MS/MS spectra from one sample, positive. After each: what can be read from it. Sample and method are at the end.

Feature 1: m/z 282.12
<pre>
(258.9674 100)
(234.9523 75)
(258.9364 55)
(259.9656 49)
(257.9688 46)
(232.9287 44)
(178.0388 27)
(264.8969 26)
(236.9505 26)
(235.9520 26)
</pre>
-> Likely inorganic or metal-containing ion. (p = 0.80). Elutes at 280 s.

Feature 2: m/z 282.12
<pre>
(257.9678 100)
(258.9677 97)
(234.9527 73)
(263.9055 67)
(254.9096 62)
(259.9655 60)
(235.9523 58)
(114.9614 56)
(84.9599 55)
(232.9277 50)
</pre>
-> Likely inorganic or metal-containing ion. (p = 0.80). Elutes at 281 s.

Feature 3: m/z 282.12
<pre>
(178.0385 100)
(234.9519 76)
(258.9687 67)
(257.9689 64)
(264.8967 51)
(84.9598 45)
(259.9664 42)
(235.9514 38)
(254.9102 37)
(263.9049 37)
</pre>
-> Likely inorganic or metal-containing ion. (p = 0.80). Elutes at 282 s.

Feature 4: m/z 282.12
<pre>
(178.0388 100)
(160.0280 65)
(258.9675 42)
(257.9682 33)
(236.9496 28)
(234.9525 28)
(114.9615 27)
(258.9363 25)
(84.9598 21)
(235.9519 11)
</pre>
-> Likely inorganic or metal-containing ion. A better scan would help confirm this. (p = 0.78). Elutes at 283 s.

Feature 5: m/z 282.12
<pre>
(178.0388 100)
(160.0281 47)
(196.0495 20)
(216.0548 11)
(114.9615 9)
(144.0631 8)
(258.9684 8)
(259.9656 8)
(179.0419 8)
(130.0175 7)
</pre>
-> Likely inorganic or metal-containing ion. A better scan would help confirm this. (p = 0.78). Elutes at 283 s.

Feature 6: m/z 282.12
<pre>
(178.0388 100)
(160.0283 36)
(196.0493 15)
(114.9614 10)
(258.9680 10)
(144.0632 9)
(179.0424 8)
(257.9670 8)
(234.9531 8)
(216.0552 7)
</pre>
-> Likely inorganic or metal-containing ion. A better scan would help confirm this. (p = 0.78). Elutes at 283 s.

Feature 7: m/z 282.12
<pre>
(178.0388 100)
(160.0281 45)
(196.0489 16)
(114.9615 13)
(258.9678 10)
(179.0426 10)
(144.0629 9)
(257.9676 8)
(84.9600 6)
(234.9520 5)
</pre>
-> Likely inorganic or metal-containing ion. A better scan would help confirm this. (p = 0.78). Elutes at 283 s.

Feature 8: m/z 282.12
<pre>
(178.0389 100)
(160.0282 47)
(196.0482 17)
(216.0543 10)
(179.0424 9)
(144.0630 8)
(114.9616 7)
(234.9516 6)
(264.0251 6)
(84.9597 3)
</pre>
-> Likely inorganic or metal-containing ion. A better scan would help confirm this. (p = 0.78). Elutes at 284 s.

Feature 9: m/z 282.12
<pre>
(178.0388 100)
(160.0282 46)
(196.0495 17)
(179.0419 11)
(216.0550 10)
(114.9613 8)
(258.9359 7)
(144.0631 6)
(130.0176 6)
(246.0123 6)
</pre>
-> Likely inorganic or metal-containing ion. A better scan would help confirm this. (p = 0.78). Elutes at 284 s.

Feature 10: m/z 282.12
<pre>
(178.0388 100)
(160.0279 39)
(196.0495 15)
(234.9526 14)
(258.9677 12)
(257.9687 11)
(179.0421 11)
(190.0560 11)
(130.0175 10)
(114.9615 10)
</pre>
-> Likely inorganic or metal-containing ion. A better scan would help confirm this. (p = 0.78). Elutes at 284 s.

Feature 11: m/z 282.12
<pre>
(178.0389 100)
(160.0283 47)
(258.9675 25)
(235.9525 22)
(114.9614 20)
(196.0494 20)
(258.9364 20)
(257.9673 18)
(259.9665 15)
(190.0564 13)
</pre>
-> Likely inorganic or metal-containing ion. A better scan would help confirm this. (p = 0.78). Elutes at 284 s.

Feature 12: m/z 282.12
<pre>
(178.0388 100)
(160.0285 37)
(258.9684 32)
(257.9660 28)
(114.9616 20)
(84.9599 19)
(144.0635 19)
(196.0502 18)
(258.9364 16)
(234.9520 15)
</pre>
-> Likely inorganic or metal-containing ion. A better scan would help confirm this. (p = 0.78). Elutes at 284 s.

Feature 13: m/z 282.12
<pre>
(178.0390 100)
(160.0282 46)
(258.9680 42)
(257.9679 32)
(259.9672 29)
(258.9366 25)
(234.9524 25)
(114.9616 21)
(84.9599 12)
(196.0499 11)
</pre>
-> Likely inorganic or metal-containing ion. A better scan would help confirm this. (p = 0.78). Elutes at 284 s.

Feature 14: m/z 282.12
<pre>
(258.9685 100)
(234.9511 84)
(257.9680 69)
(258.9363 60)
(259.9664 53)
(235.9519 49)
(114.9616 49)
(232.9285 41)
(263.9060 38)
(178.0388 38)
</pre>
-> Likely inorganic or metal-containing ion. (p = 0.80). Elutes at 285 s.

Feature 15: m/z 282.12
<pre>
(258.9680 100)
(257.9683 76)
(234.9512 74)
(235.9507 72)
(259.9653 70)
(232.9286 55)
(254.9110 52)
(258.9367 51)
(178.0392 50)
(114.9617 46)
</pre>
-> Likely inorganic or metal-containing ion. (p = 0.80). Elutes at 286 s.

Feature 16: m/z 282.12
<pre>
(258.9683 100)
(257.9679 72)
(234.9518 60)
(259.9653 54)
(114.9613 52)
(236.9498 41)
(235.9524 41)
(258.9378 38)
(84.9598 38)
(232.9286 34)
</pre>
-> Likely inorganic or metal-containing ion. A better scan would help confirm this. (p = 0.78). Elutes at 286 s.

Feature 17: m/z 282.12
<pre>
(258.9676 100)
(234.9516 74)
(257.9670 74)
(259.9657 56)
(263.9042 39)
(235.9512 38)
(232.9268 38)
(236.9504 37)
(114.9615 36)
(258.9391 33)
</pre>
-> Likely inorganic or metal-containing ion. (p = 0.80). Elutes at 286 s.

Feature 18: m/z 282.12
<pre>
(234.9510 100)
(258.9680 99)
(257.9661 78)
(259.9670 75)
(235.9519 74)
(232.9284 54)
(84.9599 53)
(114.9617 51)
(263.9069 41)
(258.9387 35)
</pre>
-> Likely inorganic or metal-containing ion. (p = 0.80). Elutes at 286 s.

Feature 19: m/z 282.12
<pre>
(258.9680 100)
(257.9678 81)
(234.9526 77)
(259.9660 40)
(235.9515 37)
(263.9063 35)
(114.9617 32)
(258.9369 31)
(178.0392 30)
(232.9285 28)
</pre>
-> Likely inorganic or metal-containing ion. A better scan would help confirm this. (p = 0.78). Elutes at 286 s.

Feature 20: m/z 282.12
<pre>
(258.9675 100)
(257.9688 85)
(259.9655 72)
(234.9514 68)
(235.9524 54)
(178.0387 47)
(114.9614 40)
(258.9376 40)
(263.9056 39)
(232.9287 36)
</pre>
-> Likely inorganic or metal-containing ion. A better scan would help confirm this. (p = 0.78). Elutes at 286 s.

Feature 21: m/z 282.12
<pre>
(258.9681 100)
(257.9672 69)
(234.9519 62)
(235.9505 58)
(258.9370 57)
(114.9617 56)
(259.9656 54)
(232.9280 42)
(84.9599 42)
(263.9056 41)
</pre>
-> Likely inorganic or metal-containing ion. (p = 0.80). Elutes at 287 s.

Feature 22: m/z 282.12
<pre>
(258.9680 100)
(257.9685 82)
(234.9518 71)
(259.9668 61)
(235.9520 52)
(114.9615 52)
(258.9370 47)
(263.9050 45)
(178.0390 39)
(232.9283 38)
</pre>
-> Likely inorganic or metal-containing ion. (p = 0.80). Elutes at 287 s.

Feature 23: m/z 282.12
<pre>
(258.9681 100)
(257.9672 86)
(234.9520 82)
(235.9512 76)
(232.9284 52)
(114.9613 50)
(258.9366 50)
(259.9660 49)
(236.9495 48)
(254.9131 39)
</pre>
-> Likely inorganic or metal-containing ion. (p = 0.80). Elutes at 287 s.

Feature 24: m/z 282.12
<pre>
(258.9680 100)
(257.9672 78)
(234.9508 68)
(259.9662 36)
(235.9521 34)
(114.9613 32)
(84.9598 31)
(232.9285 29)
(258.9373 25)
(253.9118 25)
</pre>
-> Likely inorganic or metal-containing ion. (p = 0.80). Elutes at 289 s.

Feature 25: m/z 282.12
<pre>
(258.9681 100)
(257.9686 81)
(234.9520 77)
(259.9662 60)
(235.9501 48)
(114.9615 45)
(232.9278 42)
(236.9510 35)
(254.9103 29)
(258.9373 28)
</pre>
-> Likely inorganic or metal-containing ion. (p = 0.80). Elutes at 290 s.

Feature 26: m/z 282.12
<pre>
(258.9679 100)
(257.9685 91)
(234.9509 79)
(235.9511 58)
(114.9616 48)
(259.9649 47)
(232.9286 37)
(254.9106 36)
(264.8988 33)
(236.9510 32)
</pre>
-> Likely inorganic or metal-containing ion. (p = 0.80). Elutes at 290 s.

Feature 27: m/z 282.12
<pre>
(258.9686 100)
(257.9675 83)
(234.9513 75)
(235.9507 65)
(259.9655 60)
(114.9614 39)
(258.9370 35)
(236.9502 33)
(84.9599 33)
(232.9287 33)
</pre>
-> Likely inorganic or metal-containing ion. (p = 0.80). Elutes at 292 s.

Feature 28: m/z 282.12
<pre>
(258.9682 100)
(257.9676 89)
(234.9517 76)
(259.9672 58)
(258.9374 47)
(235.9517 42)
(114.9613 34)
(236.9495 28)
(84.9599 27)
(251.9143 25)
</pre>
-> Likely inorganic or metal-containing ion. (p = 0.80). Elutes at 293 s.

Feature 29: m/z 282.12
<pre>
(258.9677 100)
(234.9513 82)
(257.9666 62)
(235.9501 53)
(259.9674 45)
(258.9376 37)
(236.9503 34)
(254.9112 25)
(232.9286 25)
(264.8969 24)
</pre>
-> Likely inorganic or metal-containing ion. (p = 0.80). Elutes at 294 s.

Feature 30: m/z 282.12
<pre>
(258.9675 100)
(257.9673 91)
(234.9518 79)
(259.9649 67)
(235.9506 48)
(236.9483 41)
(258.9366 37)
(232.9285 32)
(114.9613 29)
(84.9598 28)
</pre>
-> Likely inorganic or metal-containing ion. (p = 0.80). Elutes at 296 s.

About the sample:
Sample origin: Escherichia coli
Acquired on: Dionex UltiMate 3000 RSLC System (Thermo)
Study design: Genomic DNA from E. coli with (Dam+) or without (Dam-) adenine methyltransferase and from Xenopus laevis testes was analysed for N6-methyl-deoxyadenosine. Water controls and deoxyadenosine and methyl-deoxyadenosine standards were included.
This injection: material: genomic DNA; genotype: Dam methyltransferase positive
Project: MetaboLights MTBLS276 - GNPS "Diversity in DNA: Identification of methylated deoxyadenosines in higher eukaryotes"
Keywords: blank, Escherichia coli, Xenopus laevis, reference compound
Accession: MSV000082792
